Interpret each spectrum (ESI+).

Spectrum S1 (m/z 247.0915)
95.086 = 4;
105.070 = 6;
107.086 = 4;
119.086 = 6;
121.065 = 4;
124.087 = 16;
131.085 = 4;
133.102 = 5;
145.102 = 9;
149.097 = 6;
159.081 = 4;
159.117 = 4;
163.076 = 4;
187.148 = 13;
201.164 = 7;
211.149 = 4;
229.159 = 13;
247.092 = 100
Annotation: By mass alone: 159.117 C12H15+, 133.102 C10H13+, 131.085 C10H11+, 124.087 C6H10N3+, 119.086 C9H11+, 107.086 C8H11+, 105.070 C8H9+, 95.086 C7H11+. RT = 3.7 min

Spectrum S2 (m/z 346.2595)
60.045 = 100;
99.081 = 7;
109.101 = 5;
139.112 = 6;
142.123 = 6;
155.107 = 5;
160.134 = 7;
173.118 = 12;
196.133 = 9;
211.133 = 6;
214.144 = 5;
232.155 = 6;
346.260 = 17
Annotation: Tentative formulas, best first: C18H36NO5+ 0.52. Under C18H36NO5+: assigned ions: 232.155 C11H22NO4+, 214.144 C11H20NO3+, 173.118 C9H17O3+, 160.134 C8H18NO2+, 155.107 C9H15O2+, 142.123 C8H16NO+, 139.112 C9H15O+, 109.101 C8H13+, 99.081 C6H11O+, 60.045 C2H6NO+. RT = 3.7 min

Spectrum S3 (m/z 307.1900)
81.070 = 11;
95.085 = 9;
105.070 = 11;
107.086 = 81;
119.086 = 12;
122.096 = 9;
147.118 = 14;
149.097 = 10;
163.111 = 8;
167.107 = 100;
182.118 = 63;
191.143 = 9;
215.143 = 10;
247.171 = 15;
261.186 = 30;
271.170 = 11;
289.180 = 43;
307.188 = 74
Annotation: Precursor loses H2O to 289.180, 2 H2O to 271.170, CH2O2 to 261.186. By mass alone: 149.097 C10H13O+, 147.118 C11H15+, 122.096 C8H12N+, 119.086 C9H11+, 107.086 C8H11+, 105.070 C8H9+, 95.085 C7H11+, 81.070 C6H9+. RT = 3.8 min

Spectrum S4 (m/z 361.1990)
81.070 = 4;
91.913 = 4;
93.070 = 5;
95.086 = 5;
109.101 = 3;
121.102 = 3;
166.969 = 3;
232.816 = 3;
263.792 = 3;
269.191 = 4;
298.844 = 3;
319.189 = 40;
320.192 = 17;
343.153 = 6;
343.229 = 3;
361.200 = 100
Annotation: Precursor loses C2H2O to 319.189. By mass alone: 121.102 C9H13+, 109.101 C8H13+, 95.086 C7H11+, 93.070 C7H9+, 81.070 C6H9+. RT = 3.8 min

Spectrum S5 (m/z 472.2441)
124.076 = 5 (C7H10NO+);
168.066 = 6 (C8H10NO3+);
180.102 = 100 (C10H14NO2+);
181.106 = 4;
303.170 = 24 (C17H23N2O3+);
347.161 = 27 (C18H23N2O5+);
472.240 = 4 (C25H34N3O6+ (precursor))
Annotation: Best ion formula, uncertain: C25H34N3O6+. A better scan would help confirm this. Estimated probability 0.86. RT = 3.8 min

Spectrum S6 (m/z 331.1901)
75.044 = 4 (C3H7O2+);
95.086 = 6 (C7H11+);
155.086 = 5 (C12H11+);
173.096 = 8 (C12H13O+);
187.112 = 6 (C13H15O+);
197.096 = 4 (C14H13O+);
199.112 = 4 (C14H15O+);
209.133 = 14 (C16H17+);
211.112 = 47 (C15H15O+);
211.145 = 7;
225.128 = 5 (C16H17O+);
249.164 = 10 (C19H21+ (CH6O4 lost));
267.175 = 100 (C19H23O+ (CH2O2 + H2O lost));
268.177 = 8;
285.185 = 39 (C19H25O2+ (CH2O2 lost));
286.189 = 4;
313.180 = 9 (C20H25O3+ (H2O lost));
331.190 = 22 (C20H27O4+ (precursor))
Annotation: [M+H]+ of C20H26O4; a weak lead is 15-Hydroxy-7-oxodehydroabietic acid, CC(C)(O)c1ccc2c(c1)C(=O)CC1C(C)(C(=O)O)CCCC21C or something close to it. Class: Prenol lipids. Estimated probability 0.68. RT = 3.8 min.
Possible structures for C20H26O4 [M+H]+ (probability): 15-Hydroxy-7-oxodehydroabietic acid, CC(C)(O)c1ccc2c(c1)C(=O)CC1C(C)(C(=O)O)CCCC21C 0.25; C=C(CO)c1ccc2c(c1)C(O)CC1C(C)(C(=O)O)CCCC21C 0.12; other 0.63

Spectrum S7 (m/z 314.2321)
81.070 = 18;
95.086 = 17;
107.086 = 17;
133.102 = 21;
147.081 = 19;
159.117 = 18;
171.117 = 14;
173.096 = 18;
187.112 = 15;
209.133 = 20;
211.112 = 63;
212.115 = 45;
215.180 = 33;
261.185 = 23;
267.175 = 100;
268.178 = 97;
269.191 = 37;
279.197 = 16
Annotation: Ion formula C17H32NO4+; adduct and structure open. A better scan would help confirm this. Much of the strong signal is not assigned to this ion. RT = 3.8 min

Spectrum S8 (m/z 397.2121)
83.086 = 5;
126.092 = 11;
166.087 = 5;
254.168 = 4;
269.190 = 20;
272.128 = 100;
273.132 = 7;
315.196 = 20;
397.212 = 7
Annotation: Tentative formulas, best first: C23H29N2O4+ 0.82. If right, neutral C23H28N2O4, [M+H]+. Under C23H29N2O4+: peaks explained: 315.196 C20H27O3+, 272.128 C16H18NO3+, 269.190 C19H25O+, 166.087 C9H12NO2+, 126.092 C7H12NO+, 83.086 C6H11+. RT = 3.8 min

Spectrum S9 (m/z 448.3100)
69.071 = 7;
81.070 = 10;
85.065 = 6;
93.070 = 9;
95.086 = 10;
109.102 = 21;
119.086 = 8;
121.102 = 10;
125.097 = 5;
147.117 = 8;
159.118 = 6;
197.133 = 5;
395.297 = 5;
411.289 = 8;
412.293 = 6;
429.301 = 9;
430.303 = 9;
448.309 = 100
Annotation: By mass alone: 147.117 C11H15+, 121.102 C9H13+, 119.086 C9H11+, 109.102 C8H13+, 95.086 C7H11+, 93.070 C7H9+, 85.065 C5H9O+, 81.070 C6H9+. RT = 3.9 min

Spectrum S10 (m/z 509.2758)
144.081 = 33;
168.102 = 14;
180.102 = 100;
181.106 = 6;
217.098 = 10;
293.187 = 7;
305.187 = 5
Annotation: Tentative formulas, best first: C28H37N4O5+ 0.30. By mass alone: 144.081 C10H10N+. RT = 3.9 min

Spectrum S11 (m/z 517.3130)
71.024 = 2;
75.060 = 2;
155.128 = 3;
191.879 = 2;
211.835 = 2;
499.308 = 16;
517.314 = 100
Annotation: Best ion formula, uncertain: C28H46NaO7+. A better scan would help confirm this. RT = 3.9 min

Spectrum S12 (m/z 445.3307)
81.070 = 69 (C6H9+);
95.086 = 29 (C7H11+);
99.080 = 82 (C6H11O+);
107.086 = 29 (C8H11+);
109.101 = 67 (C8H13+);
113.096 = 17 (C7H13O+);
119.085 = 8 (C9H11+);
121.101 = 15 (C9H13+);
159.117 = 14 (C12H15+);
215.144 = 18 (C15H19O+);
301.217 = 8 (C20H29O2+);
327.233 = 21 (C22H31O2+);
329.248 = 100 (C22H33O2+);
330.250 = 13;
353.247 = 8;
409.319 = 23;
427.273 = 9;
427.327 = 76
Annotation: Ion C28H45O4+, likely [M+H]+ of C28H44O4; structure open. Class: Steroids and steroid derivatives. Estimated probability 0.82. RT = 3.9 min

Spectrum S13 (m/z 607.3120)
62.050 = 4;
69.102 = 4;
81.986 = 4;
124.076 = 7 (C7H10NO+);
140.068 = 9;
180.102 = 100 (C10H14NO2+);
257.165 = 20 (C16H21N2O+);
301.155 = 9 (C17H21N2O3+);
303.139 = 5 (C21H19O2+);
303.170 = 46 (C17H23N2O3+);
354.176 = 5
Annotation: Ion C33H43N4O7+, likely [M+H]+ of C33H42N4O7; structure open. Estimated probability 0.71. RT = 3.9 min

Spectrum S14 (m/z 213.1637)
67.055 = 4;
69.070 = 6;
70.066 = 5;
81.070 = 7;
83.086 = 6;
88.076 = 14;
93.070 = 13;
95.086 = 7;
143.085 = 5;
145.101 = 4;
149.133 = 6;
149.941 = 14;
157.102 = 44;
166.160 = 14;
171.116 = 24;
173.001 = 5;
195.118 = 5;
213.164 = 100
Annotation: Precursor loses C3H6 to 171.116, C4H8 to 157.102, C5H8 to 145.101. By mass alone: 171.116 C13H15+, 157.102 C12H13+, 149.133 C11H17+, 145.101 C11H13+, 143.085 C11H11+, 95.086 C7H11+, 93.070 C7H9+, 83.086 C6H11+, 81.070 C6H9+, 69.070 C5H9+, 67.055 C5H7+. RT = 3.9 min

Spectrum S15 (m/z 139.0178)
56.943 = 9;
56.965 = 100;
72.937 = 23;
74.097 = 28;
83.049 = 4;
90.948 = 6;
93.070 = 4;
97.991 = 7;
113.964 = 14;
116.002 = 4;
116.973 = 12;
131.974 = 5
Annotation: Reads as inorganic or metal-containing ion. Estimated probability 0.80. RT = 4.0 min

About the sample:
Sample origin: Rattus norvegicus
Acquired on: Q Exactive
Study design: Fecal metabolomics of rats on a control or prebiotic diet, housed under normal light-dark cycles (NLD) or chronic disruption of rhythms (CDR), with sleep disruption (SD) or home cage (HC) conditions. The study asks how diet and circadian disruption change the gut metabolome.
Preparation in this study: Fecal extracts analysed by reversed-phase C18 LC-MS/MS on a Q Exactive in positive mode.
Treatment: control diet
Setting: chronic disruption of rhythms
Material: feces
Title: ONR Primary - Rat - fecal
